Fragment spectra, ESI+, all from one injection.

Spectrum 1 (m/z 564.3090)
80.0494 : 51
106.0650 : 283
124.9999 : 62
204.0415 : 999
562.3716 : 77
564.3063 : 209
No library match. Tentative formulas, best first: C30H47NO7P+, score 0.31. Low-mass fragments fit 106.0650 C7H8N+, 80.0494 C5H6N+. It comes off at 741 s.

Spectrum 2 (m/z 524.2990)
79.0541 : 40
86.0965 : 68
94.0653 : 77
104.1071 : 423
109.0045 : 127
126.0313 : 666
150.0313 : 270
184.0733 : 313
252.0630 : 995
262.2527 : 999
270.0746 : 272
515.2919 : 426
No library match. Tentative formulas, best first: C24H47NO9P+, score 0.24. Low-mass fragments fit 104.1071 C5H14NO+, 94.0653 C6H8N+, 86.0965 C5H12N+. It comes off at 929 s.

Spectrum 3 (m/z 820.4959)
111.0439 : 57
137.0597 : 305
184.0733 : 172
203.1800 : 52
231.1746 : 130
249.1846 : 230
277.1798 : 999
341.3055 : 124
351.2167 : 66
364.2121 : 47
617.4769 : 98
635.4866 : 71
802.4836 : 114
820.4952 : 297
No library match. No formula scored well. Neutral losses: H2O to 802.4836. Low-mass fragments fit 111.0439 C6H7O2+. It comes off at 993 s.

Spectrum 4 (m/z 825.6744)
175.1113 : 61 C12H15O+
184.0731 : 157
191.1064 : 360 C12H15O2+
395.3309 : 221 C28H43O+
413.3408 : 999 C28H45O2+
Likely formula C28H44O2 ([2M+H]+, ion C56H89O4+). This ion alone may not settle the call. Estimated probability 0.76. It comes off at 1048 s.

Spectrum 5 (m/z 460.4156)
83.0859 : 81 C6H11+
156.1749 : 999 C10H22N+
174.1848 : 174 C10H24NO+
460.4138 : 258 C30H54NO2+ precursor
Tentative composition C30H54NO2+. Estimated probability 0.58. It comes off at 1096 s.

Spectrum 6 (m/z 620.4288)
86.0972 : 69 C5H12N+
184.0732 : 999
223.0524 : 111 C11H12O3P+
540.0050 : 51
620.4266 : 202 C32H63NO8P+ precursor
Probably PC 24:1, C32H62NO8P, as [M+H]+. Estimated probability 0.89. It comes off at 1132 s.

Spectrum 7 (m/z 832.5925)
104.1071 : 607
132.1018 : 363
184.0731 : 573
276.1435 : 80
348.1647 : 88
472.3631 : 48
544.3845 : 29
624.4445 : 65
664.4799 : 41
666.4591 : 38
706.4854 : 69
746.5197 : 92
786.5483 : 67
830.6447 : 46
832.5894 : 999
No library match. No formula scored well. Low-mass fragments fit 132.1018 C6H14NO2+, 104.1071 C5H14NO+. It comes off at 1217 s.

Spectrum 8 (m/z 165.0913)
79.0545 : 35 C6H7+ (C4H6O2 lost)
91.0546 : 64 C7H7+ (C3H6O2 lost)
94.0777 : 14
104.0616 : 17
107.0494 : 122 C7H7O+ (C3H6O lost)
119.0856 : 60 C9H11+ (CH2O2 lost)
122.0725 : 109 C8H10O+•
137.0962 : 207 C9H13O+ (CO lost)
165.0908 : 999 C10H13O2+ precursor
Likely formula C10H12O2 ([M+H]+, ion C10H13O2+). Estimated probability 0.87. It comes off at 1218 s.

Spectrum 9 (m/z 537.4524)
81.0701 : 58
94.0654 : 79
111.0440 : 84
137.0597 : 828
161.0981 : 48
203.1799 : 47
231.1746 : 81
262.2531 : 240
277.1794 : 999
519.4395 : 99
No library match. Tentative formulas, best first: C33H61O5+, score 0.86. Under C33H61O5+: fragment formulas: 519.4395 C33H59O4+, 277.1794 C17H25O3+, 231.1746 C16H23O+, 203.1799 C15H23+, 137.0597 C8H9O2+, 111.0440 C6H7O2+, 81.0701 C6H9+. It comes off at 1260 s.

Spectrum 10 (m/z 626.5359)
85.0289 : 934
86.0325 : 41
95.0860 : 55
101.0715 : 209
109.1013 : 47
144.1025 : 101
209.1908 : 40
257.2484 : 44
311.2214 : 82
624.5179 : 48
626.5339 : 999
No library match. Tentative formulas, best first: C37H72NO6+, score 0.69. Under C37H72NO6+: peaks explained: 311.2214 C18H31O4+, 257.2484 C16H33O2+, 209.1908 C14H25O+, 109.1013 C8H13+, 95.0860 C7H11+, 85.0289 C4H5O2+. It comes off at 1266 s.

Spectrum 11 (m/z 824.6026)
104.1071 : 822 C5H14NO+
132.1019 : 290 C6H14NO2+
178.1074 : 43 C7H16NO4+
184.0732 : 136
824.5997 : 999 C50H82NO8+ precursor
Tentative composition C50H82NO8+. It comes off at 1270 s.

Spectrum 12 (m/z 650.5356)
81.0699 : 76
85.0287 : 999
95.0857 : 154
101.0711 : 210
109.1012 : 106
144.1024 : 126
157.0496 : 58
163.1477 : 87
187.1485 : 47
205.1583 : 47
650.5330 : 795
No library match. No formula scored well. Low-mass fragments fit 163.1477 C12H19+, 157.0496 C7H9O4+, 144.1024 C7H14NO2+, 109.1012 C8H13+, 101.0711 C4H9N2O+, 95.0857 C7H11+, 85.0287 C4H5O2+, 81.0699 C6H9+. It comes off at 1272 s.

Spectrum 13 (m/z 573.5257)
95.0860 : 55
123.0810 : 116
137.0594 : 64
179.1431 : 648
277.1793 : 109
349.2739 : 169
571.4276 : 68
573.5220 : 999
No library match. Tentative formulas, best first: C38H69O3+, score 0.47. Low-mass fragments fit 123.0810 C8H11O+, 95.0860 C7H11+. It comes off at 1274 s.

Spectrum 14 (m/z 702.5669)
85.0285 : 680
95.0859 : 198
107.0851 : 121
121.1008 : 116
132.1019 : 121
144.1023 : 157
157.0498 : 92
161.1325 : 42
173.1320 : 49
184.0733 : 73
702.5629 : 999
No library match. Tentative formulas, best first: C43H76NO6+, score 0.81. Under C43H76NO6+: main product ions: 173.1320 C13H17+, 161.1325 C12H17+, 157.0498 C7H9O4+, 121.1008 C9H13+, 107.0851 C8H11+, 95.0859 C7H11+, 85.0285 C4H5O2+. It comes off at 1280 s.

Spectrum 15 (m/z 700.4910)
85.0283 : 55 C4H5O2+
104.1070 : 105 C5H14NO+
184.0729 : 999
698.5884 : 112
700.4882 : 187 C38H71NO8P+ precursor
Probably PC 30:3, C38H70NO8P, as [M+H]+. Estimated probability 0.84. It comes off at 1368 s.

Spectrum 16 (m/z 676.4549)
85.0282 : 66 C4H5O2+
184.0729 : 999
659.4483 : 156
Tentative composition C35H67NO9P+. It comes off at 1369 s.

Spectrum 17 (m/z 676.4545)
85.0284 : 48 C4H5O2+
184.0732 : 999
659.4505 : 168 C35H66NO8P+•
Tentative composition C35H67NO9P+. It comes off at 1396 s.

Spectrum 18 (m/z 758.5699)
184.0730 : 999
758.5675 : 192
Probably PC 34:2, C42H80NO8P, as [M+H]+. Estimated probability 0.88. It comes off at 1422 s.

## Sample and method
Organism: Orbicella faveolata
Instrument: impact II
Preparation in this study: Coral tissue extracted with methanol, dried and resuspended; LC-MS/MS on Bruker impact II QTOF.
Material: coral tissue extract
Health: healthy (SCTLD absent)
Time: Summer
Setting: Sand
Data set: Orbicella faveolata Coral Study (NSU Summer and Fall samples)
